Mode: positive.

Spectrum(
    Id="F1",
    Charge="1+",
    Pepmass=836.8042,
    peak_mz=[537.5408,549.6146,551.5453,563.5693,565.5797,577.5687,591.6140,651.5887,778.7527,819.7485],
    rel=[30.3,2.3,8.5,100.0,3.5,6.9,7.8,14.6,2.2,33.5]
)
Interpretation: Ion formula probably C53H106NO5+. This scan alone may not settle the call. Some main peaks are unassigned, so the spectrum may be mixed. Retention time: 4261 s.

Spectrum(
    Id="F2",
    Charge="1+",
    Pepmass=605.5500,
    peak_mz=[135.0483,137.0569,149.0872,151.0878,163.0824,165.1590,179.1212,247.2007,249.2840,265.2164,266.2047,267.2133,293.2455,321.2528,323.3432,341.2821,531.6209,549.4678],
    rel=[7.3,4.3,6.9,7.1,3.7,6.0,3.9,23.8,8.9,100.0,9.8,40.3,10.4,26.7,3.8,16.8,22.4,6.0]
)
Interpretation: Ion formula probably C39H73O4+. Retention time: 4255 s.

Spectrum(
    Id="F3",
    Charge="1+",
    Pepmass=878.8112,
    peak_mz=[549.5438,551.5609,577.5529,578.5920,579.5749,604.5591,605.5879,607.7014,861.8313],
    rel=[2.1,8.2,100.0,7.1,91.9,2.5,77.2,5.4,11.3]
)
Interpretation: Ion formula probably C55H108NO6+. Retention time: 4280 s.
Peak assignments: 577.5529 C38H73O3+ | 605.5879 C40H77O3+

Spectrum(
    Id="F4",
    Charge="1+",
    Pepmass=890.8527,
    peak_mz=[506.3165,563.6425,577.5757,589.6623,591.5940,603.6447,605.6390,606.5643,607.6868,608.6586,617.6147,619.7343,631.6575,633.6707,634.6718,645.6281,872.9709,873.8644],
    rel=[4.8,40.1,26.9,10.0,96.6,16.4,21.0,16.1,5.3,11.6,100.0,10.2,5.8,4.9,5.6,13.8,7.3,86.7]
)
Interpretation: Ion formula probably C57H112NO5+. This scan alone may not settle the call. Retention time: 4315 s.

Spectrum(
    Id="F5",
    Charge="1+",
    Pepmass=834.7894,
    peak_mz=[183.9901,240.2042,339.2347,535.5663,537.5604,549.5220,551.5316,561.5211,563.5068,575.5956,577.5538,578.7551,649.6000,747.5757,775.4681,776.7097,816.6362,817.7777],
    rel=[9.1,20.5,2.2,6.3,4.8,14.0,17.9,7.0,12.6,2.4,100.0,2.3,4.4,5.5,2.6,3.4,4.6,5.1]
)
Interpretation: Ion formula probably C53H104NO5+. Retention time: 4249 s.
Peak assignments: 537.5604 C36H73O2+ | 549.5220 C36H69O3+ | 561.5211 C37H69O3+ | 577.5538 C38H73O3+

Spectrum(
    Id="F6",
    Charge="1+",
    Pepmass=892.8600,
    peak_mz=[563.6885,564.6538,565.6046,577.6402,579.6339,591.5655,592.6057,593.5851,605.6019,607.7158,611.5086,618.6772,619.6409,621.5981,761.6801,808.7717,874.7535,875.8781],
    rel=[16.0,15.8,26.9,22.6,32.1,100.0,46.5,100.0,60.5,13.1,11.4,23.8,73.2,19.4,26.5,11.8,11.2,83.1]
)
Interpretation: Ion formula probably C57H112NO5+. The selected precursor is its M+2 isotope peak. Retention time: 4326 s.

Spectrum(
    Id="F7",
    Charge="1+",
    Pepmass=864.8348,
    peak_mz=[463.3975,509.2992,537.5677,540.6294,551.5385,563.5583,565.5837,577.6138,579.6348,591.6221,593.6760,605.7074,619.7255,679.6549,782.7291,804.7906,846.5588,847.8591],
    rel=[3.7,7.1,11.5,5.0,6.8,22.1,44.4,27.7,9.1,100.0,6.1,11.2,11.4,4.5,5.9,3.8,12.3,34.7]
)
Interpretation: Ion formula probably C55H110NO5+. This scan alone may not settle the call. Retention time: 4336 s.

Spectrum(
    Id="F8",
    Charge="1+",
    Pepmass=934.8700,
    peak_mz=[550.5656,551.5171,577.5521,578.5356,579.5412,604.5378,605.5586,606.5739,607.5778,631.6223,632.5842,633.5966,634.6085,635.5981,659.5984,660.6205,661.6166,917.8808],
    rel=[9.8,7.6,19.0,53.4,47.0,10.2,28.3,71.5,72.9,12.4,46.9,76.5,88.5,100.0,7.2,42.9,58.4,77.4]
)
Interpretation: Ion formula probably C59H114NO6+. The selected precursor is its M+2 isotope peak. Retention time: 4277 s.

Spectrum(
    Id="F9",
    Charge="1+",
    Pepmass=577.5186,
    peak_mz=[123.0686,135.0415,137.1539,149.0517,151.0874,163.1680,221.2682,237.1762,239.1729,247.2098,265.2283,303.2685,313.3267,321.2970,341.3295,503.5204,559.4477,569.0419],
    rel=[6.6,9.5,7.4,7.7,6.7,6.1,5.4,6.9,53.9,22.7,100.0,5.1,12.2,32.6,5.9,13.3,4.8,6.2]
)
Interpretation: Ion formula probably C37H69O4+. Retention time: 4309 s.

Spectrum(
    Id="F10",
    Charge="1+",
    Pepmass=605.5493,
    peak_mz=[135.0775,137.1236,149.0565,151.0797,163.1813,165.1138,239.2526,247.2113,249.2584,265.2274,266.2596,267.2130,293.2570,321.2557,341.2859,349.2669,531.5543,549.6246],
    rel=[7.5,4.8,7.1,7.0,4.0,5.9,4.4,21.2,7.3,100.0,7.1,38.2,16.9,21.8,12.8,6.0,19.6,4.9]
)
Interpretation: Ion formula C39H73O4+; adduct and structure open. This scan alone may not settle the call. Retention time: 4316 s.

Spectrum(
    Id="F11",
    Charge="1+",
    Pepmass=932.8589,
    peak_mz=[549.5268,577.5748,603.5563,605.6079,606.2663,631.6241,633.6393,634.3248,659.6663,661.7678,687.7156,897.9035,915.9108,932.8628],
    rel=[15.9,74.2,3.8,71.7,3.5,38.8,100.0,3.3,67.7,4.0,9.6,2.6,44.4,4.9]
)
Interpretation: Ion formula probably C59H114NO6+. Retention time: 4270 s.
Peak assignments: 659.6663 C45H87O2+ | 932.8628 C59H114NO6+ precursor

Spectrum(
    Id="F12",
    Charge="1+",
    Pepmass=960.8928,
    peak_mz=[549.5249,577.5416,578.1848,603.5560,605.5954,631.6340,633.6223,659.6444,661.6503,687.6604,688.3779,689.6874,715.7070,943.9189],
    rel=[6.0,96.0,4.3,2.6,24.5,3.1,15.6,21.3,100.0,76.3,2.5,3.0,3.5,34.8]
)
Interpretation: Ion formula probably C61H118NO6+. Retention time: 4341 s.
Peak assignments: 549.5249 C36H69O3+ | 661.6503 C44H85O3+ | 687.6604 C46H87O3+

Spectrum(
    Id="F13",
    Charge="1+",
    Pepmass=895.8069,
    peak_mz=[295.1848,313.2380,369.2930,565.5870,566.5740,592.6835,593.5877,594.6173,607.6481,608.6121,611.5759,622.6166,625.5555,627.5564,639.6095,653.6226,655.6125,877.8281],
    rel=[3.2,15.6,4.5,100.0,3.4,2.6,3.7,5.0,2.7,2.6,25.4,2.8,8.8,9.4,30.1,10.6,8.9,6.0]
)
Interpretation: Ion formula probably C59H107O5+. This scan alone may not settle the call. Retention time: 4264 s.

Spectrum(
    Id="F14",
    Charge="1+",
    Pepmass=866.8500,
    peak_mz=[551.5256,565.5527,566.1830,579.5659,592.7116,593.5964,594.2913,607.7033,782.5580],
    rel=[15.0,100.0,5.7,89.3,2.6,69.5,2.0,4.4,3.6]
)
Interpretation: Ion formula probably C55H112NO5+. This scan alone may not settle the call. Retention time: 4345 s.

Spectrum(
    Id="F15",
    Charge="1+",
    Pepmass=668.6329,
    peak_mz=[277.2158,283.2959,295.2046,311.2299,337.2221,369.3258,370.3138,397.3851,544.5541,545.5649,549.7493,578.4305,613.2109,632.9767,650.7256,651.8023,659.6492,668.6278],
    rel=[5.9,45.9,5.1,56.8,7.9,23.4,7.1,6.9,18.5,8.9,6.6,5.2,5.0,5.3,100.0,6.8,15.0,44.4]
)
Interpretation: Ion formula probably C45H82NO2+. This scan alone may not settle the call. Some main peaks are unassigned, so the spectrum may be mixed. Retention time: 4329 s.

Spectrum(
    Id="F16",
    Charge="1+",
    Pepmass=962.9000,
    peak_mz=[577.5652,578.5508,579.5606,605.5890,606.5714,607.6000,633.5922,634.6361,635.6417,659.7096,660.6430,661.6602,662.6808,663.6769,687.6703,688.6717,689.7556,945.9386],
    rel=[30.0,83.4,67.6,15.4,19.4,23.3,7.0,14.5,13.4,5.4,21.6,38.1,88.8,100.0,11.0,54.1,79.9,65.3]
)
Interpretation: Ion formula probably C61H118NO6+. The selected precursor is its M+2 isotope peak. Retention time: 4346 s.

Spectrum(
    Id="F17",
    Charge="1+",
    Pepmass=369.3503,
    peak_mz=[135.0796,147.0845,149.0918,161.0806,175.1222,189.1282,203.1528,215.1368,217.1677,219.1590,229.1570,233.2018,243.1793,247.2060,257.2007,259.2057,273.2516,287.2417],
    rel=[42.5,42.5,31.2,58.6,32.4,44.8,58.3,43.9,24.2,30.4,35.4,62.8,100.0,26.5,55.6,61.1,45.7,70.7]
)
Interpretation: Ion formula C27H45+; adduct and structure open. This scan alone may not settle the call. Some main peaks are unassigned, so the spectrum may be mixed. Retention time: 4323 s.

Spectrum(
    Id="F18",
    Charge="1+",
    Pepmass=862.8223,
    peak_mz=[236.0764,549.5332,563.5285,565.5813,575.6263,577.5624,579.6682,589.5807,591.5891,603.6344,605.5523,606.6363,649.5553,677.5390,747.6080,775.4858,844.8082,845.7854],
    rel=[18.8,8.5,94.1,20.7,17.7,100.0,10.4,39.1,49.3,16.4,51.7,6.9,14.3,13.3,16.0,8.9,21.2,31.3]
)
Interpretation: Ion formula probably C55H108NO5+. Retention time: 4321 s.

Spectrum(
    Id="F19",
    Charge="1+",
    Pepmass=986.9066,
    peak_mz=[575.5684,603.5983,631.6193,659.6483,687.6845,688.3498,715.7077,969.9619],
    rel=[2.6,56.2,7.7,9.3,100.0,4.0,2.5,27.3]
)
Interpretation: Ion formula C63H120NO6+; adduct and structure open. This scan alone may not settle the call. Retention time: 4332 s.

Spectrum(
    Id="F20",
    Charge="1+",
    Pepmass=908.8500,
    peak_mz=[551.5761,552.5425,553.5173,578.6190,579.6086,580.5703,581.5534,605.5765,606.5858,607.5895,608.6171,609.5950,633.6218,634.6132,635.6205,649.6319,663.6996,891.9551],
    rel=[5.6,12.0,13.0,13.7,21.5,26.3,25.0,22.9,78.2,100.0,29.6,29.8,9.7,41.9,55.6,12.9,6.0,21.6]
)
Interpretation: Ion formula probably C57H112NO6+. The selected precursor is its M+2 isotope peak. Retention time: 4296 s.

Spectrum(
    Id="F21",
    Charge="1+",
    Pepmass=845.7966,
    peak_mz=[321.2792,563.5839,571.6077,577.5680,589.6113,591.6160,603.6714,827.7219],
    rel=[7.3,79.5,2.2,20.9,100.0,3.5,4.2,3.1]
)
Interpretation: Ion formula probably C55H105O5+. This ion alone may not settle the call. Some main peaks are unassigned, so the spectrum may be mixed. Retention time: 4257 s.

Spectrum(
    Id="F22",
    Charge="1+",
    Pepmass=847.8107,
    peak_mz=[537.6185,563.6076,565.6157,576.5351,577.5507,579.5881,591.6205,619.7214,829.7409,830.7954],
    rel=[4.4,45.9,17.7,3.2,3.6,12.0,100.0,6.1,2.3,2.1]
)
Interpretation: Ion formula probably C55H107O5+. This scan alone may not settle the call. Some main peaks are unassigned, so the spectrum may be mixed. Retention time: 4349 s.

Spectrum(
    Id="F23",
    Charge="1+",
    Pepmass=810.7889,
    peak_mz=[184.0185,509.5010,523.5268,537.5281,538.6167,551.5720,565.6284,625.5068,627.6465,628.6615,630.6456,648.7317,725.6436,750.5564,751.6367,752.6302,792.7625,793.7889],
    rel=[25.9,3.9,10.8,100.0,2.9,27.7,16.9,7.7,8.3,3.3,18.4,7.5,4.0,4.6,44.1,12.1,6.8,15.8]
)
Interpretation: Ion formula probably C51H104NO5+. Retention time: 4303 s.

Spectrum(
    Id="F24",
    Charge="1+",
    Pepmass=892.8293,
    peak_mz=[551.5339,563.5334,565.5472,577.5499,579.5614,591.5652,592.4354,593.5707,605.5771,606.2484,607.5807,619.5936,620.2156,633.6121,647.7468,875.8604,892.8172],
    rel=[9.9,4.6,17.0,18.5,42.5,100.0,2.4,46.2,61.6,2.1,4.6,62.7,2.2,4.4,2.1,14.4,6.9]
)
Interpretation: Ion formula probably C56H110NO6+. This scan alone may not settle the call. Retention time: 4263 s.

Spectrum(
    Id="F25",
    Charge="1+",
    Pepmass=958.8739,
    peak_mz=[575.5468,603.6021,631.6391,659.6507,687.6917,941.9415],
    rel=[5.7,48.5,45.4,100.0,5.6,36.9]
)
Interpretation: Ion formula probably C61H116NO6+. This scan alone may not settle the call. Retention time: 4262 s.

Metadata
Organism or sample type: Homo sapiens
Acquired on: LTQ Orbitrap Velos
Preparation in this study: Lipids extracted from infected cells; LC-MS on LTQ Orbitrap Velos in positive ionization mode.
Strain: 2B4
Treatment: icSARS-CoV delta ORF6 mutant infection
Dose: MOI 5
Time: 60 h post-infection
Material: cells
Method: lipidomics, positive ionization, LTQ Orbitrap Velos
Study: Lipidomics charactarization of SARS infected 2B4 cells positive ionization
